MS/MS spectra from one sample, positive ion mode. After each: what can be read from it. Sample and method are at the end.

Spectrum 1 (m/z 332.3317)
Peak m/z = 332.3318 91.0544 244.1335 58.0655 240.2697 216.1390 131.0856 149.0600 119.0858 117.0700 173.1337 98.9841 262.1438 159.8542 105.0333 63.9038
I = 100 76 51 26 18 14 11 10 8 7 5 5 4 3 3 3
ann = [precursor] [C7H7+] - [C3H8N+] [C16H34N+] - [C10H11+] - [C9H11+] [C9H9+] [C13H17+] - - - - -
Annotation: Likely Benzyl-dimethyl-tetradecylammonium, CCCCCCCCCCCCCC[N+](C)(C)Cc1ccccc1 or a close isomer (C23H42N, [M]+). The spectrum may be mixed. RT 20.3 min. CE 40.
Possible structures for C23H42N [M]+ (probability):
  47% Benzyl-dimethyl-tetradecylammonium, CCCCCCCCCCCCCC[N+](C)(C)Cc1ccccc1
  53% other

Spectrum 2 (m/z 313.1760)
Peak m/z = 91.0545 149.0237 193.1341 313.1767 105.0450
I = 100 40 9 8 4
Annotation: Ranked ion formulas (unconfirmed): C15H25N2O5+ (score 0.90, explains 97%). Top candidate: [M+H]+ of C15H24N2O5. Under C15H25N2O5+: fragments: 193.1341 C11H17N2O+, 149.0237 C8H5O3+, 105.0450 C6H5N2+, 91.0545 C7H7+. The spectrum may be mixed. RT 20.4 min. CE 40.

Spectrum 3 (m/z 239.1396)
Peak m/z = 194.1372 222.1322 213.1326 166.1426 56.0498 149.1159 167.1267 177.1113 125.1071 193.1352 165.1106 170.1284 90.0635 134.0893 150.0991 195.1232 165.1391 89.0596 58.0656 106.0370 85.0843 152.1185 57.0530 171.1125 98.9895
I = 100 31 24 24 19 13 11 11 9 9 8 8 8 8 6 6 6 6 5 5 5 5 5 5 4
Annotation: Best ion formula, uncertain: C12H19N2O3+. This spectrum alone may not be enough to confirm it. Some main peaks are unassigned, so the spectrum may be mixed. RT 20.4 min. CE 40.

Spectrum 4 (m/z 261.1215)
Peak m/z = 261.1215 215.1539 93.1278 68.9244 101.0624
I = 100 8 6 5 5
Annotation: Best ion formula, uncertain: C12H18N2NaO3+. This ion alone may not settle the call. RT 20.4 min. CE 40.

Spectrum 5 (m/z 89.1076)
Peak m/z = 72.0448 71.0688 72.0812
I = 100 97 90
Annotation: Best ion formula, uncertain: C4H13N2+. The spectrum may be mixed. RT 20.4 min. CE 40.

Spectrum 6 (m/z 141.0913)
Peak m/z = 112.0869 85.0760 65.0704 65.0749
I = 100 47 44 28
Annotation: Composition C8H13O2+; not identified further. The spectrum may be mixed. RT 20.4 min. CE 40.

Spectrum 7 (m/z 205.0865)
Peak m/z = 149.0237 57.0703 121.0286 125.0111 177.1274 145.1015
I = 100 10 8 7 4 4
ann = [C8H5O3+] [C4H9+] [C7H5O2+] - - -
Annotation: Likely Monobutyl phthalate, CCCCOC(=O)c1ccccc1C(=O)O or a close isomer (C12H14O4, [M+H-H2O]+). RT 20.4 min. CE 40.
Possible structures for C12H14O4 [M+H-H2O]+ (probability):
  41% Monobutyl phthalate, CCCCOC(=O)c1ccccc1C(=O)O
  59% other

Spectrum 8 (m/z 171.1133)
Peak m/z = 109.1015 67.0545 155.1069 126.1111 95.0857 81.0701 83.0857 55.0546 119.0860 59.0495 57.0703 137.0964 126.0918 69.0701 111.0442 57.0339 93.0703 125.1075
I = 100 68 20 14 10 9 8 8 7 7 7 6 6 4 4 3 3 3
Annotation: Composition C8H15N2O2+; not identified further. RT 20.4 min. CE 40.

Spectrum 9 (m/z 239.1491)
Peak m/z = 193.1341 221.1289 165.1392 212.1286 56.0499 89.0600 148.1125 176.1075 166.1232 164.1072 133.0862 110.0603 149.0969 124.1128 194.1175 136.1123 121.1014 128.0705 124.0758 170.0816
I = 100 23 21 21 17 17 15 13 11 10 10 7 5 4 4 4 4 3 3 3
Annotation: Fragments with one fitting formula: 166.1232 C10H16NO+, 165.1392 C10H17N2+, 164.1072 C10H14NO+, 133.0862 C6H13O3+, 110.0603 C6H8NO+, 89.0600 C4H9O2+, 56.0499 C3H6N+. The spectrum may be mixed. RT 20.4 min. CE 40.

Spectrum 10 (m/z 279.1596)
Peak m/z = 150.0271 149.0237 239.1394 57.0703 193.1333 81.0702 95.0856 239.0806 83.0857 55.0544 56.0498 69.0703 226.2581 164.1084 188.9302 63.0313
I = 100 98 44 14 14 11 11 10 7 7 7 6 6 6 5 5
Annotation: Composition C16H23O4+; not identified further. Some main peaks are unassigned, so the spectrum may be mixed. RT 20.4 min. CE 40.

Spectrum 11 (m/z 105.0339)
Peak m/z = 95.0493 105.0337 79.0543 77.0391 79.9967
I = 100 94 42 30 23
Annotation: Best ion formula, uncertain: C7H5O+. The spectrum may be mixed. RT 20.4 min. CE 40.

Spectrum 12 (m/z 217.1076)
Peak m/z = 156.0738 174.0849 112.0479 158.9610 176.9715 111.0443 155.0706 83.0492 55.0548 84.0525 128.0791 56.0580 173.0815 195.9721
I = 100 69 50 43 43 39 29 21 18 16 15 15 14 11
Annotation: Composition C10H17O5+; not identified further. This ion alone may not settle the call. Some main peaks are unassigned, so the spectrum may be mixed. RT 20.4 min. CE 40.

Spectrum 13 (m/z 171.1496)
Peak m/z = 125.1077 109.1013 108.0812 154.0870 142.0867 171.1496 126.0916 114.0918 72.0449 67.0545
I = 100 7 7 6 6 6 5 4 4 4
ann = [C7H13N2+] [C8H13+] [C7H10N+] - - [precursor] [C7H12NO+] [C6H12NO+] - -
Annotation: Likely formula C9H18N2O ([M+H]+, ion C9H19N2O+). The spectrum may be mixed. RT 20.4 min. CE 40.

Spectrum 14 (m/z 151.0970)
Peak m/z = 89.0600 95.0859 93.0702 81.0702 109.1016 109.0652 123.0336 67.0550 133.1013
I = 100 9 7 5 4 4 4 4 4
ann = [C4H9O2+] - - - - - - [C5H7+] -
Annotation: [M+H]+ of C6H14O4; a weak lead is Triethylene glycol, OCCOCCOCCO or something close to it. RT 20.4 min. CE 40.
Possible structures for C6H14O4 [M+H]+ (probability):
  45% Triethylene glycol, OCCOCCOCCO
  55% other

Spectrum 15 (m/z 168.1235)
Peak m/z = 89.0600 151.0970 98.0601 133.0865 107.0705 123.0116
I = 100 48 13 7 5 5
ann = [C4H9O2+] [C6H15O4+] - [C6H13O3+] [C4H11O3+] -
Annotation: [M+NH4]+ of C6H14O4; a weak lead is Triethylene glycol, OCCOCCOCCO or something close to it. RT 20.4 min. CE 40.
Possible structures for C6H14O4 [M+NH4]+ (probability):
  49% Triethylene glycol, OCCOCCOCCO
  51% other

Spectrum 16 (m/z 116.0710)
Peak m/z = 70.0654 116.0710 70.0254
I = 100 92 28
ann = [C4H8N+] [precursor] -
Annotation: Composition C5H10NO2+; not identified further. This scan alone may not settle the call. RT 20.4 min. CE 40.
Possible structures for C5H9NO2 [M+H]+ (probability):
  37% Proline, O=C(O)C1CCCN1
  8% 3-amino-4,4-dimethyloxetan-2-one, CC1(C)OC(=O)C1N
  5% Allylglycine, C=CCC(N)C(=O)O
  50% other

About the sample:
Mass spectrometer: Thermo Q Exactive HF-X Orbitrap
Preparation in this study: Serum extracted with 10 volumes ice-cold 80% methanol with 13C6-hippuric acid internal standard; HILIC (SeQuant ZIC-pHILIC) LC-MS on Q Exactive HF-X, full MS with polarity switching; pooled QC with data-dependent MS/MS.
Run details: method: positive ion data-dependent MS/MS; run type: pooled QC; chromatography: HILIC; SeQuant ZIC- pHILIC (150 x 2.1mm,5um); material: Blood (serum)
Data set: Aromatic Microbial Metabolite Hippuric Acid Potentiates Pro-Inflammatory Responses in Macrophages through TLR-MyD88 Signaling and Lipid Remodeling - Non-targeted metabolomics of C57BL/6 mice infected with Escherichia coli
